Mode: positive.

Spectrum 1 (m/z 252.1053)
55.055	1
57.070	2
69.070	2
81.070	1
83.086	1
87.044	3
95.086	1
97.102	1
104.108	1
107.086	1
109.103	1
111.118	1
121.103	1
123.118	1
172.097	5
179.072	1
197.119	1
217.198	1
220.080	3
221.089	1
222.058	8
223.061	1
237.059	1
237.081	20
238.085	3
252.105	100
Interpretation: Losses from the precursor: CH4O to 220.080. Fragments with one fitting formula: 95.086 C7H11+, 87.044 C4H7O2+, 83.086 C6H11+, 81.070 C6H9+, 69.070 C5H9+, 57.070 C4H9+. Candidate ion formulas, none certain: C13H18NO2S+ (62% of fragment height). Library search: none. tR 5.0 min.

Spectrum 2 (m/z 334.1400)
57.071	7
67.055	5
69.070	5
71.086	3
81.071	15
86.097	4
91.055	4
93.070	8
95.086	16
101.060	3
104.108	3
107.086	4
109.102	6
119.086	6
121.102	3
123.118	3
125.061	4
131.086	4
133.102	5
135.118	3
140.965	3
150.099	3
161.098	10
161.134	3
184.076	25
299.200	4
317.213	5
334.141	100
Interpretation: Fragments with one fitting formula: 131.086 C10H11+, 119.086 C9H11+, 107.086 C8H11+, 104.108 C5H14NO+, 101.060 C5H9O2+, 95.086 C7H11+, 93.070 C7H9+, 91.055 C7H7+, 86.097 C5H12N+, 81.071 C6H9+, 71.086 C5H11+, 69.070 C5H9+, 67.055 C5H7+, 57.071 C4H9+. No formula scored well. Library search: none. tR 5.0 min.

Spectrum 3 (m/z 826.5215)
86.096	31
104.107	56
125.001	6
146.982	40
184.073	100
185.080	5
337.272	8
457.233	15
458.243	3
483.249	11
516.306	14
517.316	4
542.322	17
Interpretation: Fragments with one fitting formula: 104.107 C5H14NO+, 86.096 C5H12N+. No formula scored well. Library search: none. tR 5.0 min.

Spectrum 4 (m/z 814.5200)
60.081	2
86.096	12	C5H12N+
104.107	11	C5H14NO+
125.000	5	C2H6O4P+
146.982	4
184.073	100	C5H15NO4P+
185.077	6
445.232	3
504.306	3
Interpretation: Ion formula probably C43H77NO11P+. tR 5.0 min.

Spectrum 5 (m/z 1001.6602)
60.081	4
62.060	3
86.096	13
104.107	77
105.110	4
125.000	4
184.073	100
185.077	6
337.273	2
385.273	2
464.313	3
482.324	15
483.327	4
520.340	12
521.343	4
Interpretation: Fragments with one fitting formula: 104.107 C5H14NO+, 86.096 C5H12N+. No formula scored well. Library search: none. tR 5.0 min.

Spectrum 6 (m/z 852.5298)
60.082	3
86.097	19	C5H12N+
89.060	3
98.006	3
104.107	43	C5H14NO+
125.001	4
146.983	4	C4H4O4P+
184.073	100
185.079	6
216.132	3
382.402	4
424.051	3
483.258	14
542.334	4
Interpretation: Ion formula probably C44H80NNaO11P+. This scan alone may not settle the call. tR 5.0 min.

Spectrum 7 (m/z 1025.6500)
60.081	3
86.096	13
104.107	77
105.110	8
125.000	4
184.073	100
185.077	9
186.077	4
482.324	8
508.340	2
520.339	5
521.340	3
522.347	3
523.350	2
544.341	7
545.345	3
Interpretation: Fragments with one fitting formula: 104.107 C5H14NO+, 86.096 C5H12N+. No formula scored well. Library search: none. tR 5.0 min.

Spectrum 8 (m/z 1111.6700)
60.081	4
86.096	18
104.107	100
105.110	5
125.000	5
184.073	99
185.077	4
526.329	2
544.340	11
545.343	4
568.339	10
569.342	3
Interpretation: Fragments with one fitting formula: 104.107 C5H14NO+, 86.096 C5H12N+. No formula scored well. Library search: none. tR 5.0 min.

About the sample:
Source: Homo sapiens
Instrument: Q Exactive
Preparation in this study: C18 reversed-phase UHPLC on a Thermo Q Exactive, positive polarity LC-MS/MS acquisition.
Material: blood plasma
Method: C18 RP-UHPLC, positive mode, Q Exactive
Title: ONR HumanStudy
Accession: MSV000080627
